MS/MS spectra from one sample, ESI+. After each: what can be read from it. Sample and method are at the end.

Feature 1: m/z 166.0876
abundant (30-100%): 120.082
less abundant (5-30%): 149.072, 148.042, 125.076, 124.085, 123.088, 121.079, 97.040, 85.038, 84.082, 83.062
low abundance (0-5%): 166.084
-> Precursor loses CH2O2 to 120.082. Fragments with one fitting formula: 120.082 C8H10N+. No formula scored well. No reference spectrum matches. Retention 8.1 min.

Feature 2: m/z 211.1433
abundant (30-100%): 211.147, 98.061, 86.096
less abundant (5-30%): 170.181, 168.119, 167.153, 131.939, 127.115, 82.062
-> Precursor loses CO2 to 167.153. Fragments with one fitting formula: 167.153 C10H19N2+, 98.061 C5H8NO+, 86.096 C5H12N+. Candidate ion formulas, none certain: C11H19N2O2+ (score 0.32, explains 51%). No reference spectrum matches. Retention 8.2 min.

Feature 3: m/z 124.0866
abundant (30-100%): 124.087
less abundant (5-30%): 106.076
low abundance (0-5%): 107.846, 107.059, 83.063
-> Tentative composition C6H10N3+. Retention 8.4 min.

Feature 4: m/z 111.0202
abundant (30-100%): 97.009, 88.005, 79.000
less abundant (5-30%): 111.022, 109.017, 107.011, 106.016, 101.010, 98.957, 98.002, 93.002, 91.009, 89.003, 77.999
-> Tentative composition C2H8O3P+. This scan alone may not settle the call. Some main peaks are unassigned, so the spectrum may be mixed. Retention 8.6 min.

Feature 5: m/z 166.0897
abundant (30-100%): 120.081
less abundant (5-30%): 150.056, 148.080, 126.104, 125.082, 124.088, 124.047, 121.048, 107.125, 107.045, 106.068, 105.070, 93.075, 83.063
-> Precursor loses C2H4O2 to 106.068. No formula scored well. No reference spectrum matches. Retention 8.7 min.

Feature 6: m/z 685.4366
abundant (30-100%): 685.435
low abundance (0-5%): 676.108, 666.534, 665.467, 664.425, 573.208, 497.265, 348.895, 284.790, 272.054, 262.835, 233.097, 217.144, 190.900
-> Ion formula C42H63NaO4P+; adduct and structure open. This ion alone may not settle the call. Retention 8.7 min.

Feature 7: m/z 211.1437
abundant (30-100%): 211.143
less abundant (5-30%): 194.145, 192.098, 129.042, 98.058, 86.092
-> Likely formula C11H18N2O2 ([M+H]+, ion C11H19N2O2+). Retention 8.8 min.

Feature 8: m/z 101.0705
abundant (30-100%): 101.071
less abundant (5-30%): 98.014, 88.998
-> Tentative composition C4H9N2O+. This scan alone may not settle the call. Retention 8.8 min.

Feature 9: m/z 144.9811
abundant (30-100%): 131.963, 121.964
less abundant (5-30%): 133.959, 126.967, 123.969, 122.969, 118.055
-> Likely inorganic or metal-containing ion. Retention 8.8 min.

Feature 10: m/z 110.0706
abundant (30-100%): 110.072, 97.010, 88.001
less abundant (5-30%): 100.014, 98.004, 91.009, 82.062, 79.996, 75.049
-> Likely formula C5H7N3 ([M+H]+, ion C5H8N3+). Retention 9.0 min.

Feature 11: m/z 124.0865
abundant (30-100%): 124.086 [C6H10N3+ (precursor)]
low abundance (0-5%): 83.061 [C4H7N2+], 80.056
-> Ion formula C6H10N3+; adduct and structure open. This scan alone may not settle the call. Retention 9.0 min.

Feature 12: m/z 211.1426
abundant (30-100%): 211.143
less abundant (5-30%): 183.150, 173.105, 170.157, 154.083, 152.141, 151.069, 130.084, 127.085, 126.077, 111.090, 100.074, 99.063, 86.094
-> Tentative composition C11H19N2O2+. This scan alone may not settle the call. Retention 9.3 min.

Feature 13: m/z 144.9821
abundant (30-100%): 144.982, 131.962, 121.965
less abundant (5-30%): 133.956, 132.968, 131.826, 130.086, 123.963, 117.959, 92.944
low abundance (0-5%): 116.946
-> Likely inorganic or metal-containing ion. Retention 9.4 min.

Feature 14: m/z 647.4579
abundant (30-100%): 647.459 [C42H64O3P+ (precursor)]
less abundant (5-30%): 441.291, 347.177, 291.116, 235.054, 147.116 [C11H15+]
low abundance (0-5%): 591.394 [C38H56O3P+], 423.209 [C26H32O3P+], 403.231, 385.224, 348.177, 292.115, 133.100 [C10H13+], 119.084 [C9H11+]
-> Tentatively Irgafos 168, CC(C)(C)c1ccc(OP(Oc2ccc(C(C)(C)C)cc2C(C)(C)C)Oc2ccc(C(C)(C)C)cc2C(C)(C)C)c(C(C)(C)C)c1 (C42H63O3P, [M+H]+). Likely class: Benzene and substituted derivatives. Retention 9.4 min.
Chance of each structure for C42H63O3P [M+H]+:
- 0.66 Irgafos 168, CC(C)(C)c1ccc(OP(Oc2ccc(C(C)(C)C)cc2C(C)(C)C)Oc2ccc(C(C)(C)C)cc2C(C)(C)C)c(C(C)(C)C)c1
- 0.03 tris[2-tert-butyl-4-(2-methylpropyl)phenyl] phosphite, CC(C)Cc1ccc(OP(Oc2ccc(CC(C)C)cc2C(C)(C)C)Oc2ccc(CC(C)C)cc2C(C)(C)C)c(C(C)(C)C)c1
- 0.31 not listed

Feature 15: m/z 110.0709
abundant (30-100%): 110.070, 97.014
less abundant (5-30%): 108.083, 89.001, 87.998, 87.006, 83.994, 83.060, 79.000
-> Tentative composition C5H8N3+. This scan alone may not settle the call. Retention 9.5 min.

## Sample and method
Organism listed for the study: Homo sapiens
Instrument: maXis
Sample: extract: SPE, 100% methanol elution; medium: tryptic soy broth; setting: aerobic; method: C18 reverse phase, positive ESI, maXis Impact HD; material: culture supernatant; strain: Staphylococcus epidermidis W23144
Data set: HMP cultures full set
MassIVE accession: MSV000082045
